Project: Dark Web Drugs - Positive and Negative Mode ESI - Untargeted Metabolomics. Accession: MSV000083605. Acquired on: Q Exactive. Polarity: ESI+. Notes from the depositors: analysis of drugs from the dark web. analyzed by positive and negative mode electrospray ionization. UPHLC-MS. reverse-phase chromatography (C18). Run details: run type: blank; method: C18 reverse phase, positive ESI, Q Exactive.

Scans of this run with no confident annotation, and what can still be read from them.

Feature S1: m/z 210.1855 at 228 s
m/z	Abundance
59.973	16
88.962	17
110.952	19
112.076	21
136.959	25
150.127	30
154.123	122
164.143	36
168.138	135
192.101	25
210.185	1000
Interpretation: Ion C13H24NO+, likely [M+H]+ of C13H23NO; structure open.
Assigned peaks: m/z 112.076 C6H10NO+ (C7H14 lost); m/z 150.127 C10H16N+ (C3H8O lost); m/z 154.123 C9H16NO+ (C4H8 lost); m/z 164.143 C11H18N+ (C2H6O lost); m/z 168.138 C10H18NO+ (C3H6 lost); m/z 210.185 precursor

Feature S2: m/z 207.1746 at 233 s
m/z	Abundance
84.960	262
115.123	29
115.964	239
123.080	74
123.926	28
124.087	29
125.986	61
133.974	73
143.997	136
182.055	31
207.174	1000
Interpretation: Ion formula probably C14H23O+. This spectrum alone may not be enough to confirm it.

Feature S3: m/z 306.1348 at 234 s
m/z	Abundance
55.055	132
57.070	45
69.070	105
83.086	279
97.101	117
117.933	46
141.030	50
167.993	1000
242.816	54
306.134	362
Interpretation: Ion formula probably C17H24NS2+.
Assigned peaks: m/z 55.055 C4H7+; m/z 57.070 C4H9+; m/z 69.070 C5H9+; m/z 83.086 C6H11+; m/z 97.101 C7H13+; m/z 167.993 C7H6NS2+; m/z 306.134 precursor

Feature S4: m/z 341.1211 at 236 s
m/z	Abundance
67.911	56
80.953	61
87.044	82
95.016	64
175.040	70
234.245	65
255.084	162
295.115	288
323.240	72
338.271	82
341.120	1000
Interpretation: Neutral losses: CH2O2 to 295.115. Ranked ion formulas (unconfirmed): C20H21O3S+ (score 0.32, explains 49%).

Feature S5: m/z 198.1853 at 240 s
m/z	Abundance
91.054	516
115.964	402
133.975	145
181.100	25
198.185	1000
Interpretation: Ion formula probably C12H24NO+. This spectrum alone may not be enough to confirm it.

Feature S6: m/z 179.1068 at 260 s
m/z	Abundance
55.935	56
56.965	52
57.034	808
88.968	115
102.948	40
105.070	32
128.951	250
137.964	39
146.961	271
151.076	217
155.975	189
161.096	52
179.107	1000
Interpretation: Ion formula probably C11H15O2+. This spectrum alone may not be enough to confirm it.
Assigned peaks: m/z 57.034 C3H5O+; m/z 105.070 C8H9+ (C3H6O2 lost); m/z 151.076 C9H11O2+ (C2H4 lost); m/z 161.096 C11H13O+ (H2O lost); m/z 179.107 precursor
Chance of each structure for C11H14O2 [M+H]+: 0.14 1-(4-ethoxyphenyl)propan-1-one, CCOc1ccc(C(=O)CC)cc1; 0.03 5-phenylvaleric acid, O=C(O)CCCCc1ccccc1; 0.83 none of these

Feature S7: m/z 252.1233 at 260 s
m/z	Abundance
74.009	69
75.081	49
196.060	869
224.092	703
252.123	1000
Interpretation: Ion C13H18NO4+, likely [M+H]+ of C13H17NO4; structure open.
Assigned peaks: m/z 75.081 C4H11O+; m/z 196.060 C9H10NO4+ (C4H8 lost); m/z 224.092 C11H14NO4+ (C2H4 lost); m/z 252.123 precursor
Chance of each structure for C13H17NO4 [M+H]+: 0.47 CCOC(=O)c1cc(C(=O)OCC)c(C)nc1C; 0.53 none of these

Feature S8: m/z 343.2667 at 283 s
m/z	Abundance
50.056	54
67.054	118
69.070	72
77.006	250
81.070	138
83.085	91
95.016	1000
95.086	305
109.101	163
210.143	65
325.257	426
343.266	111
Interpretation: Ion C20H39O2S+, likely [M+H]+ of C20H38O2S; structure open.
Assigned peaks: m/z 67.054 C5H7+; m/z 69.070 C5H9+; m/z 77.006 C2H5OS+; m/z 81.070 C6H9+; m/z 83.085 C6H11+; m/z 95.016 C2H7O2S+; m/z 95.086 C7H11+; m/z 109.101 C8H13+; m/z 325.257 C20H37OS+ (H2O lost); m/z 343.266 precursor
Chance of each structure for C20H38O2S [M+H]+: 0.18 CCCCCC=CCC=CCCCCCCCCS(=O)CCO (in silico); 0.82 none of these

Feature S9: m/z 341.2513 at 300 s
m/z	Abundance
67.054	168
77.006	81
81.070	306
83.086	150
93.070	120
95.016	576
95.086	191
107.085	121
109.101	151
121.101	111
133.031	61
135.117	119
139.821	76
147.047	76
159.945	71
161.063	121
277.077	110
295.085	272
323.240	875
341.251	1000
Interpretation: Neutral losses: H2O to 323.240. Ranked ion formulas (unconfirmed): C20H37O2S+ (score 0.33, explains 82%).

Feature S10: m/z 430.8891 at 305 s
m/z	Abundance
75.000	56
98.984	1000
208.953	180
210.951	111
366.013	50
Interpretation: Likely inorganic or metal-containing ion.

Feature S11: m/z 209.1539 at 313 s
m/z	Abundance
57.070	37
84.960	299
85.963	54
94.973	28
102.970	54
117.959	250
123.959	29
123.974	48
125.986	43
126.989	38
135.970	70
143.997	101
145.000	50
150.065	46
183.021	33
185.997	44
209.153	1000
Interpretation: Ion formula probably C13H21O2+. This spectrum alone may not be enough to confirm it.

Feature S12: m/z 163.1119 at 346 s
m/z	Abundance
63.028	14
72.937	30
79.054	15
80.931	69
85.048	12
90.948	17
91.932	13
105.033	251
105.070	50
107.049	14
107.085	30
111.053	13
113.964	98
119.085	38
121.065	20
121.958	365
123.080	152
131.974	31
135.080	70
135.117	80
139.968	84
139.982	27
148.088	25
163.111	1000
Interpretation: Ion formula probably C11H15O+. This spectrum alone may not be enough to confirm it.
Assigned peaks: m/z 79.054 C6H7+ (C5H8O lost); m/z 105.033 C7H5O+ (C4H10 lost); m/z 105.070 C8H9+ (C3H6O lost); m/z 107.085 C8H11+ (C3H4O lost); m/z 119.085 C9H11+ (C2H4O lost); m/z 121.065 C8H9O+ (C3H6 lost); m/z 123.080 C8H11O+ (C3H4 lost); m/z 135.080 C9H11O+ (C2H4 lost); m/z 135.117 C10H15+ (CO lost); m/z 163.111 precursor

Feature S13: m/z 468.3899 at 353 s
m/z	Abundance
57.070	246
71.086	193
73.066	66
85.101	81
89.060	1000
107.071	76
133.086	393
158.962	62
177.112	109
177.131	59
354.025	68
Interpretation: Tentatively Hexaethylene glycol monododecyl ether, CCCCCCCCCCCCOCCOCCOCCOCCOCCOCCO or a related isomer (C24H50O7, [M+NH4]+). Likely class: Organooxygen compounds.
Assigned peaks: m/z 57.070 C4H9+; m/z 71.086 C5H11+; m/z 73.066 C4H9O+; m/z 85.101 C6H13+; m/z 107.071 C4H11O3+
Chance of each structure for C24H50O7 [M+NH4]+: 0.54 Hexaethylene glycol monododecyl ether, CCCCCCCCCCCCOCCOCCOCCOCCOCCOCCO; 0.46 none of these

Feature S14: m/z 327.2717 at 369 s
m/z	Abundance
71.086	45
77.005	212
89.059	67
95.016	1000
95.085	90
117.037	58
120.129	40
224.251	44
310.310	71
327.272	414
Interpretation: No annotation.

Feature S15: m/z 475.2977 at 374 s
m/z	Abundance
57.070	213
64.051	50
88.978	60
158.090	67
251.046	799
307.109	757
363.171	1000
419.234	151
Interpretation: [M+H]+ of C28H43O4P; best candidate, uncertain: bis(2,4-ditert-butylphenyl) hydrogen phosphate, CC(C)(C)c1ccc(OP(=O)(O)Oc2ccc(C(C)(C)C)cc2C(C)(C)C)c(C(C)(C)C)c1. Likely class: Organic phosphoric acids and derivatives.
Assigned peaks: m/z 57.070 C4H9+; m/z 251.046 C12H12O4P+; m/z 307.109 C16H20O4P+; m/z 363.171 C20H28O4P+; m/z 419.234 C24H36O4P+ (C4H8 lost)
Chance of each structure for C28H43O4P [M+H]+: 0.58 bis(2,4-ditert-butylphenyl) hydrogen phosphate, CC(C)(C)c1ccc(OP(=O)(O)Oc2ccc(C(C)(C)C)cc2C(C)(C)C)c(C(C)(C)C)c1; 0.42 none of these

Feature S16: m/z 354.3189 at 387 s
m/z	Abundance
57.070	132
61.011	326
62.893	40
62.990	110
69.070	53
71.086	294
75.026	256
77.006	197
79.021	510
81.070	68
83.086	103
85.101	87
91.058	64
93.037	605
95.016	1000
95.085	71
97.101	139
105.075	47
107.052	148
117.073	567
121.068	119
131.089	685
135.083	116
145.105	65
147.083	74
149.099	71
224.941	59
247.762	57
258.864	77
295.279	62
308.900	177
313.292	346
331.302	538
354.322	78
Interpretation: No confident match or formula.
